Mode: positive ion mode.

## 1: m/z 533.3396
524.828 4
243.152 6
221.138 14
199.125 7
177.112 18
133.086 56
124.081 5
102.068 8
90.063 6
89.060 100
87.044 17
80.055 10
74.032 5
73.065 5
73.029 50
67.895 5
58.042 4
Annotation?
Small ions: 89.060 C4H9O2+, 87.044 C4H7O2+, 73.065 C4H9O+, 73.029 C3H5O2+. Retention time: 8.7 min. CE 30.

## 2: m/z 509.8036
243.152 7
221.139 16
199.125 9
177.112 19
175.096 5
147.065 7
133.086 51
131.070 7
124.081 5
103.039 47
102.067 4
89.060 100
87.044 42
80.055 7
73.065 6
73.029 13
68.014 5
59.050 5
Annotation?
Likely multiply charged ion. Another ion of the same compound would help confirm this. (p = 0.90). Retention time: 8.6 min. CE 30.

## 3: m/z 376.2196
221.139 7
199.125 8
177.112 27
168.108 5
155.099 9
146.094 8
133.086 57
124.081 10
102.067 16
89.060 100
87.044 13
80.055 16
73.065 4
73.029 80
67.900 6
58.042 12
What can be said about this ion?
Small ions: 89.060 C4H9O2+, 87.044 C4H7O2+, 73.029 C3H5O2+. Retention time: 8.7 min. CE 30.

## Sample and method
Instrument: Thermo Scientific Q Exactive Plus
